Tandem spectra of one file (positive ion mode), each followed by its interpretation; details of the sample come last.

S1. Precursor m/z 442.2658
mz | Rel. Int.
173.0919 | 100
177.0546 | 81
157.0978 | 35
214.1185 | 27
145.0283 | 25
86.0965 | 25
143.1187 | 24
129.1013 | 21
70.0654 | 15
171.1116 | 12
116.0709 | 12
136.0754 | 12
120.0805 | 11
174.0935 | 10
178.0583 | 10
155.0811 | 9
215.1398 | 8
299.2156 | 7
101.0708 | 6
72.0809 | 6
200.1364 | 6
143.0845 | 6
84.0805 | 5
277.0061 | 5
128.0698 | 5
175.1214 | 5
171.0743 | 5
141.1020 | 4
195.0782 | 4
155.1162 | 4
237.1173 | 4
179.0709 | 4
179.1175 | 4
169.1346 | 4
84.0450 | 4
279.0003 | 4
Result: Likely formula C20H35N5O6 ([M+H]+, ion C20H36N5O6+). Class: Polypeptides. This scan alone may not settle the call. Estimated probability 0.88. tR 3.1 min.
Peak assignments: 70.0654: C4H8N+; 72.0809: C4H10N+; 84.0805: C5H10N+; 86.0965: C5H12N+; 101.0708: C4H9N2O+; 116.0709: C5H10NO2+; 120.0805: C8H10N+; 128.0698: C6H10NO2+; 129.1013: C6H13N2O+; 136.0754: C8H10NO+; 141.1020: C7H13N2O+; 143.0845: C11H11+; 143.1187: C7H15N2O+; 145.0283: C9H5O2+; 155.0811: C7H11N2O2+; 157.0978: C7H13N2O2+; 173.0919: C7H13N2O3+; 177.0546: C10H9O3+; 214.1185: C9H16N3O3+; 215.1398: C10H19N2O3+

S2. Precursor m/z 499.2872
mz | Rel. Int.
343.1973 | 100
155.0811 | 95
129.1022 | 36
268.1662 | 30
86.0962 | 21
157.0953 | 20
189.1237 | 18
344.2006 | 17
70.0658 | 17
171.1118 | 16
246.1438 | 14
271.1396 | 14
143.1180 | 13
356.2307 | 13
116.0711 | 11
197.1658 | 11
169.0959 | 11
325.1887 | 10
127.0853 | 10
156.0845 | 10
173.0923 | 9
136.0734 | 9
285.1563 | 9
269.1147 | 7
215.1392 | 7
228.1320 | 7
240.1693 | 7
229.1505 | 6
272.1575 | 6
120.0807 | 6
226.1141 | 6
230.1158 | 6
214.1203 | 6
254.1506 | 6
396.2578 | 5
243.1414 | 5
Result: Likely formula C22H38N6O7 ([M+H]+, ion C22H39N6O7+). This scan alone may not settle the call. Estimated probability 0.82. tR 3.2 min.
Peak assignments: 70.0658: C4H8N+; 86.0962: C5H12N+; 116.0711: C5H10NO2+; 120.0807: C8H10N+; 129.1022: C6H13N2O+; 143.1180: C7H15N2O+; 155.0811: C7H11N2O2+; 169.0959: C6H11N5O+•; 171.1118: C8H15N2O2+; 173.0923: C7H13N2O3+; 189.1237: C8H17N2O3+; 215.1392: C10H19N2O3+; 226.1141: C5H16N5O5+; 246.1438: C10H20N3O4+; 254.1506: C12H20N3O3+; 268.1662: C13H22N3O3+; 269.1147: C13H13N6O+; 271.1396: C11H19N4O4+; 285.1563: C12H21N4O4+; 325.1887: C17H27NO5+•; 343.1973: C15H27N4O5+

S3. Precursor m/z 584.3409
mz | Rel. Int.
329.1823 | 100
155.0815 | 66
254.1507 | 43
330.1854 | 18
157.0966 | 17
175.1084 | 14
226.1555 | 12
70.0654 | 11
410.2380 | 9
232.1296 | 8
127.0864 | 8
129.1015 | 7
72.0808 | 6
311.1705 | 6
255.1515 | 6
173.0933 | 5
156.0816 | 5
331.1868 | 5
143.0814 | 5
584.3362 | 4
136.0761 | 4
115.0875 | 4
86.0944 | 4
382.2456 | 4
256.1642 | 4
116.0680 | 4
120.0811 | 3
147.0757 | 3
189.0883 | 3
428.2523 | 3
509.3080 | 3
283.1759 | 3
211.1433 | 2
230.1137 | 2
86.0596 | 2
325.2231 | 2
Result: Likely formula C26H45N7O8 ([M+H]+, ion C26H46N7O8+). Class: Polypeptides. Estimated probability 0.89. tR 3.2 min.
Peak assignments: 70.0654: C4H8N+; 72.0808: C4H10N+; 115.0875: C5H11N2O+; 127.0864: C6H11N2O+; 129.1015: C6H13N2O+; 136.0761: C8H10NO+; 143.0814: C6H11N2O2+; 155.0815: C7H11N2O2+; 156.0816: C11H10N+; 157.0966: C7H13N2O2+; 175.1084: C7H15N2O3+; 226.1555: C11H20N3O2+; 254.1507: C12H20N3O3+; 329.1823: C14H25N4O5+; 410.2380: C19H32N5O5+; 584.3362: C26H46N7O8+ precursor
Structure candidates for C26H45N7O8 [M+H]+, most likely first: CC(C)C(NC(=O)CNC(=O)C1CCCN1C(=O)C(NC(=O)C(NC(=O)CN)C(C)C)C(C)C)C(=O)NCC(=O)O (in silico) 0.15; none of these 0.85

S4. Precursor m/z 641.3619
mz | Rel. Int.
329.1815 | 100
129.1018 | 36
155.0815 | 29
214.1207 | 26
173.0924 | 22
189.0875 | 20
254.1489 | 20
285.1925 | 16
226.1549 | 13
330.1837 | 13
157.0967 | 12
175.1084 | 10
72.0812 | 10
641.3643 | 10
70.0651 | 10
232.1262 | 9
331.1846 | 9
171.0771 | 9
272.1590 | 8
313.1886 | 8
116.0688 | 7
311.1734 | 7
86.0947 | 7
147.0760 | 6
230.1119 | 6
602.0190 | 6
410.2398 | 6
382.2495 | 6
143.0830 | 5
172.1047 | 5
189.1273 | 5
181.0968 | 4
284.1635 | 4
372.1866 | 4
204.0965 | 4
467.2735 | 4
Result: [M+H]+ of C28H48N8O9; a weak lead is CC(C)C(NC(=O)CN)C(=O)NCC(=O)NC(C(=O)N1CCCC1C(=O)NCC(=O)NC(C(=O)NCC(=O)O)C(C)C)C(C)C or something close to it. Class: Polypeptides. Estimated probability 0.56. tR 3.3 min.
Peak assignments: 70.0651: C4H8N+; 72.0812: C4H10N+; 129.1018: C6H13N2O+; 147.0760: C5H11N2O3+; 155.0815: C7H11N2O2+; 157.0967: C7H13N2O2+; 171.0771: C7H11N2O3+; 173.0924: C7H13N2O3+; 175.1084: C7H15N2O3+; 181.0968: C9H13N2O2+; 189.1273: C13H17O+; 226.1549: C11H20N3O2+; 254.1489: C12H20N3O3+; 284.1635: C18H22NO2+; 285.1925: C13H25N4O3+; 311.1734: C15H19N8+; 313.1886: C15H21N8+; 372.1866: C15H26N5O6+; 382.2495: C23H32N3O2+; 641.3643: C28H49N8O9+ precursor
Structure candidates for C28H48N8O9 [M+H]+, most likely first: CC(C)C(NC(=O)CN)C(=O)NCC(=O)NC(C(=O)N1CCCC1C(=O)NCC(=O)NC(C(=O)NCC(=O)O)C(C)C)C(C)C 0.56; none of these 0.44

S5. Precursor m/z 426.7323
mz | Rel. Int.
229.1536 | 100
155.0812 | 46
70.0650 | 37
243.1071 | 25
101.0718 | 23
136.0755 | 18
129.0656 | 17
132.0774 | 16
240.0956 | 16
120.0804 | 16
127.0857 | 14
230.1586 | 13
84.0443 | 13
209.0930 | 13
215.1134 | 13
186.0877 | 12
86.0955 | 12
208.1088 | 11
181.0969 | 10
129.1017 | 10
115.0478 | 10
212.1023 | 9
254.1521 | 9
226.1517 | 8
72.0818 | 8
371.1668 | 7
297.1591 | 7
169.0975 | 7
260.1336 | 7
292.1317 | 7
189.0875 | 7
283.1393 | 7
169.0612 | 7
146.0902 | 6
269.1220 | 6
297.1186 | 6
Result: Small ions: 169.0975 C8H13N2O2+, 155.0812 C7H11N2O2+, 136.0755 C8H10NO+, 129.0656 C5H9N2O2+, 120.0804 C8H10N+, 84.0443 C4H6NO+, 70.0650 C4H8N+. tR 3.3 min.

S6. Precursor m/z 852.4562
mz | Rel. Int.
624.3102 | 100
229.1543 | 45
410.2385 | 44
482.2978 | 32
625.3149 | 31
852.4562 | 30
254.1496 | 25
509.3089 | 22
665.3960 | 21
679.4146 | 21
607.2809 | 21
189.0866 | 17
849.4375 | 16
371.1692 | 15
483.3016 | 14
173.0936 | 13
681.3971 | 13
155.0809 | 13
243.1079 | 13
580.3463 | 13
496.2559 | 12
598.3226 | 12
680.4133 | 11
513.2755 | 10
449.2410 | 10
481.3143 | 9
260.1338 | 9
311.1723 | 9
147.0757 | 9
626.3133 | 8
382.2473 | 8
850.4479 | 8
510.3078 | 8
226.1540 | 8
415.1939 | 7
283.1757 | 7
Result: Small ions: 147.0757 C5H11N2O3+. tR 3.3 min.

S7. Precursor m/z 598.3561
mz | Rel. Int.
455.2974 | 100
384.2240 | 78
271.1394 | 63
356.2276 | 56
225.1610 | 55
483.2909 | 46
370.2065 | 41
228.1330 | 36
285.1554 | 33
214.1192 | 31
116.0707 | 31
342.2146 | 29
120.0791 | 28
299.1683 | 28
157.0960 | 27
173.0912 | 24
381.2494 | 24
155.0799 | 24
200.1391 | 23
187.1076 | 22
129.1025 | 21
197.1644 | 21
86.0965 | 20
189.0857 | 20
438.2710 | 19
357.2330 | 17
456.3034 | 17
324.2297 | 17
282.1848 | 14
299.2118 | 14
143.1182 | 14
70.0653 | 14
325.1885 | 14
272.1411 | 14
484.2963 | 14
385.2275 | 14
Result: Likely formula C27H47N7O8 ([M+H]+, ion C27H48N7O8+). Class: Polypeptides. Estimated probability 0.79. tR 3.4 min.
Peak assignments: 70.0653: C4H8N+; 86.0965: C5H12N+; 116.0707: C5H10NO2+; 129.1025: C6H13N2O+; 143.1182: C7H15N2O+; 155.0799: C5H9N5O+•; 173.0912: C7H13N2O3+; 187.1076: C8H15N2O3+; 197.1644: C11H21N2O+; 200.1391: C9H18N3O2+; 214.1192: C9H16N3O3+; 228.1330: C8H16N6O2+•; 282.1848: C19H24NO+; 299.2118: C19H27N2O+; 384.2240: C17H30N5O5+; 438.2710: C21H36N5O5+; 455.2974: C21H39N6O5+; 483.2909: C22H39N6O6+

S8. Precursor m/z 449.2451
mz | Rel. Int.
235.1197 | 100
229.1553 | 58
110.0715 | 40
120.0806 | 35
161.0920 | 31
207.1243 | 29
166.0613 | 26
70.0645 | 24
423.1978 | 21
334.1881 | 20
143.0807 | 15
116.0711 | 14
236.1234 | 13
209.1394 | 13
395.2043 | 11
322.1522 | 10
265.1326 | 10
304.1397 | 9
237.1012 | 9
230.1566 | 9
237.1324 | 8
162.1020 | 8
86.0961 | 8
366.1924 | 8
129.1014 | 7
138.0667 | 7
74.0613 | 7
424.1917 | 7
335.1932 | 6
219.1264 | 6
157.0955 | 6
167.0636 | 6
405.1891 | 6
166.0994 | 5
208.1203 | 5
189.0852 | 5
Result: Likely magnesium adduct ion: MgC17H37N4O8+. Estimated probability 0.81. tR 3.7 min.

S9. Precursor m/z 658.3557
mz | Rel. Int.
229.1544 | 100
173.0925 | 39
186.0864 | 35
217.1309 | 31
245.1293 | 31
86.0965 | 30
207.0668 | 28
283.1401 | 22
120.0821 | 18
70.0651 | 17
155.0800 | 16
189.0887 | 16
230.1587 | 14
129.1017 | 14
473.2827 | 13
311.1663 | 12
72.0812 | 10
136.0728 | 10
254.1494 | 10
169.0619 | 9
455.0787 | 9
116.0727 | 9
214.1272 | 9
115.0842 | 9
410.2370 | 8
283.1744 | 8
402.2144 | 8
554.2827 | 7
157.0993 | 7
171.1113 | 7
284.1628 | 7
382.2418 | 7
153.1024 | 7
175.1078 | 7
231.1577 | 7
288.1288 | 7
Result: Small ions: 153.1024 C8H13N2O+, 86.0965 C5H12N+, 72.0812 C4H10N+, 70.0651 C4H8N+. tR 3.8 min.

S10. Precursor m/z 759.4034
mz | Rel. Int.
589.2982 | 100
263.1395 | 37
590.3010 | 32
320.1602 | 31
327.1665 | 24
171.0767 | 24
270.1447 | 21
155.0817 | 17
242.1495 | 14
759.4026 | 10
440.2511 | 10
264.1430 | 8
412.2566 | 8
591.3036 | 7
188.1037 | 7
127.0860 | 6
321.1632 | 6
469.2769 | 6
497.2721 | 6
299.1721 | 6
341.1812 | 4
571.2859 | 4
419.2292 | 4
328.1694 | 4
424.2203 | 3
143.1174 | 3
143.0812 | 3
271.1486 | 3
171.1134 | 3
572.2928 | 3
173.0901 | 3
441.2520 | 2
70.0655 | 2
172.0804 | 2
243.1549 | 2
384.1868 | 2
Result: Likely formula C36H54N8O10 ([M+H]+, ion C36H55N8O10+). Estimated probability 0.80. tR 3.8 min.
Peak assignments: 127.0860: C6H11N2O+; 155.0817: C7H11N2O2+; 171.0767: C7H11N2O3+; 188.1037: C7H14N3O3+; 242.1495: C11H20N3O3+; 263.1395: C14H19N2O3+; 270.1447: C12H20N3O4+; 320.1602: C16H22N3O4+; 440.2511: C20H34N5O6+; 497.2721: C22H37N6O7+; 571.2859: C28H39N6O7+; 759.4026: C36H55N8O10+ precursor

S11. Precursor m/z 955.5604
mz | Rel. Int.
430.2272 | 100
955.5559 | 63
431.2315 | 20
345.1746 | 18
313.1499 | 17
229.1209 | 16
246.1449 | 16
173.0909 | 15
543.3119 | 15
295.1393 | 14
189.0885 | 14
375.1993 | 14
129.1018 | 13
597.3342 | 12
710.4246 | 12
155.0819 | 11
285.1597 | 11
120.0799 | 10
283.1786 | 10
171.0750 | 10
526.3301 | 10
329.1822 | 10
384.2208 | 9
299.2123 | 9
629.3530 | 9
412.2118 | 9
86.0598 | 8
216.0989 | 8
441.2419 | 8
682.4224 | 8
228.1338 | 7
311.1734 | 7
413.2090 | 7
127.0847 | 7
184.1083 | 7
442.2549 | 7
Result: Small ions: 155.0819 C7H11N2O2+, 86.0598 C4H8NO+. tR 4.0 min.

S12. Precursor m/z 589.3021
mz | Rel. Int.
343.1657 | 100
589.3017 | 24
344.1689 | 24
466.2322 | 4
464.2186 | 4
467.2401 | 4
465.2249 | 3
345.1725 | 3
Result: [M+H]+ of C33H40N4O6; best candidate, uncertain: C=CC1=C(C)C(CC2=NC(=Cc3[nH]c(CC4NC(=O)C(C)=C4CC)c(C)c3CCC(=O)O)C(CCC(=O)O)=C2C)NC1=O. Class: Tetrapyrroles and derivatives. Estimated probability 0.55. tR 4.2 min.
Peak assignments: 343.1657: C19H23N2O4+; 466.2322: C26H32N3O5+; 589.3017: C33H41N4O6+ precursor
Structure candidates for C33H40N4O6 [M+H]+, most likely first: C=CC1=C(C)C(CC2=NC(=Cc3[nH]c(CC4NC(=O)C(C)=C4CC)c(C)c3CCC(=O)O)C(CCC(=O)O)=C2C)NC1=O 0.55; none of these 0.45

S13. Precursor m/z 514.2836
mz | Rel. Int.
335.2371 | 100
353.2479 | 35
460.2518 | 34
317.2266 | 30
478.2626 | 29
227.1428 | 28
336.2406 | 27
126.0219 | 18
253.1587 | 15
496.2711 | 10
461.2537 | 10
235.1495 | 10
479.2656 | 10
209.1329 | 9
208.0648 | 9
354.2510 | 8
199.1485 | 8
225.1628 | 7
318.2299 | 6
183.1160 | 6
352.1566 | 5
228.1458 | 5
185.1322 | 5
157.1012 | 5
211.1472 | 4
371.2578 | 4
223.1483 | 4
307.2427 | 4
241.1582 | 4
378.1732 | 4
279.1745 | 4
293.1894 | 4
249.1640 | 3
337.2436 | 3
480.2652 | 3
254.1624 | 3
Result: [M+H]+ of C26H43NO7S, probably 7-oxo-taurodeoxycholate, CC(CCC(=O)NCCS(=O)(=O)O)C1CCC2C3C(=O)CC4CC(O)CCC4(C)C3CC(O)C12C. Class: Steroids and steroid derivatives. Estimated probability 0.70. tR 4.3 min.
Peak assignments: 126.0219: C2H8NO3S+; 157.1012: C12H13+; 183.1160: C14H15+; 185.1322: C14H17+; 199.1485: C15H19+; 209.1329: C16H17+; 211.1472: C16H19+; 223.1483: C17H19+; 225.1628: C17H21+; 227.1428: C16H19O+; 253.1587: C18H21O+; 307.2427: C23H31+; 317.2266: C24H29+; 335.2371: C24H31O+; 352.1566: C18H26NO4S+; 353.2479: C24H33O2+; 371.2578: C24H35O3+; 460.2518: C26H38NO4S+ (loss of 3 H2O); 478.2626: C26H40NO5S+ (loss of 2 H2O); 496.2711: C26H42NO6S+ (loss of H2O)
Structure candidates for C26H43NO7S [M+H]+, most likely first: 7-oxo-taurodeoxycholate, CC(CCC(=O)NCCS(=O)(=O)O)C1CCC2C3C(=O)CC4CC(O)CCC4(C)C3CC(O)C12C 0.70; none of these 0.30

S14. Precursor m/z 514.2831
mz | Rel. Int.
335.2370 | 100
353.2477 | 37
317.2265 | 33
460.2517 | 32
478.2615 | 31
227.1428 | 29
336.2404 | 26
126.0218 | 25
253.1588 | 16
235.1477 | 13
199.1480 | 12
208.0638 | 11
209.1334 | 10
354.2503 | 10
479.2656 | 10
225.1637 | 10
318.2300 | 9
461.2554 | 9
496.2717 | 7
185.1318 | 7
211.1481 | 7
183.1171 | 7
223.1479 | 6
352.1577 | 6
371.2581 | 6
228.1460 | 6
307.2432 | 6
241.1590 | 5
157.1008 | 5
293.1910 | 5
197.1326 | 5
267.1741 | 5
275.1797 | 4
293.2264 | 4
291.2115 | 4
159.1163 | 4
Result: [M+H]+ of C26H43NO7S, probably 7-oxo-taurodeoxycholate, CC(CCC(=O)NCCS(=O)(=O)O)C1CCC2C3C(=O)CC4CC(O)CCC4(C)C3CC(O)C12C. Class: Steroids and steroid derivatives. Estimated probability 0.70. tR 4.3 min.
Peak assignments: 126.0218: C2H8NO3S+; 157.1008: C12H13+; 183.1171: C14H15+; 185.1318: C14H17+; 197.1326: C15H17+; 199.1480: C15H19+; 208.0638: C7H14NO4S+ (piece *C(C)CCC(=O)NCCS(=O)(=O)O); 209.1334: C16H17+; 211.1481: C16H19+; 223.1479: C17H19+; 225.1637: C17H21+; 227.1428: C16H19O+; 235.1477: C18H19+; 241.1590: C17H21O+; 253.1588: C18H21O+; 267.1741: C19H23O+; 317.2265: C24H29+; 335.2370: C24H31O+; 352.1577: C18H26NO4S+; 353.2477: C24H33O2+; 371.2581: C24H35O3+; 460.2517: C26H38NO4S+ (loss of 3 H2O); 478.2615: C26H40NO5S+ (loss of 2 H2O); 496.2717: C26H42NO6S+ (loss of H2O)
Structure candidates for C26H43NO7S [M+H]+, most likely first: 7-oxo-taurodeoxycholate, CC(CCC(=O)NCCS(=O)(=O)O)C1CCC2C3C(=O)CC4CC(O)CCC4(C)C3CC(O)C12C 0.70; none of these 0.30

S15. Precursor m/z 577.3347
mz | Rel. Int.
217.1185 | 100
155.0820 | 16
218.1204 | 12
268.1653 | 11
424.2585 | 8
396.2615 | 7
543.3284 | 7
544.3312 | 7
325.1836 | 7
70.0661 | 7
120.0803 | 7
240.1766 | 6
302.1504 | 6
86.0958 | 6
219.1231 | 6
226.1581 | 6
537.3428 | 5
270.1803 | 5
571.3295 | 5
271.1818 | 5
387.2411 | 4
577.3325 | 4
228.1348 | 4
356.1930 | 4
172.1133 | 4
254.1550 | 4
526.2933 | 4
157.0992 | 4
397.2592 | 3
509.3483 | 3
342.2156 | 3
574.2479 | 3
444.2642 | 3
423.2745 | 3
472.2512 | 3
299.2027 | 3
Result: Small ions: 120.0803 C8H10N+, 86.0958 C5H12N+. tR 4.3 min.

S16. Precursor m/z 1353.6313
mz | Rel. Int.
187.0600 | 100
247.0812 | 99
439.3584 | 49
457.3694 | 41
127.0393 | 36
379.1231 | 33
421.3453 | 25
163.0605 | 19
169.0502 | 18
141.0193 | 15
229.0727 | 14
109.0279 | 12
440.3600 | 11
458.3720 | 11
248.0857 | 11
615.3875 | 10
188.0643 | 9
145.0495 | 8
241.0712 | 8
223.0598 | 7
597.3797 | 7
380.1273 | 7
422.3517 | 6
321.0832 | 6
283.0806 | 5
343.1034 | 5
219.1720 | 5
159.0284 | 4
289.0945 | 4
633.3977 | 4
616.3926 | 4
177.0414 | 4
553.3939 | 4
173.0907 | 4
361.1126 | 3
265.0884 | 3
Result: Tentative composition C63H101O31+. Class: Organooxygen compounds. Estimated probability 0.89. tR 4.4 min.
Peak assignments: 109.0279: C6H5O2+; 127.0393: C6H7O3+; 145.0495: C6H9O4+; 159.0284: C6H7O5+; 163.0605: C6H11O5+; 169.0502: C8H9O4+; 187.0600: C8H11O5+; 223.0598: C11H11O5+; 241.0712: C11H13O6+; 247.0812: C10H15O7+; 283.0806: C13H15O7+; 343.1034: C15H19O9+; 379.1231: C15H23O11+; 421.3453: C30H45O+; 439.3584: C30H47O2+

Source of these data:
Sample origin: Acinonyx jubatus
MS platform: maXis
Method: C18 positive ESI maXis
Health: healthy
Material: feces
Time: DAY 60
Project: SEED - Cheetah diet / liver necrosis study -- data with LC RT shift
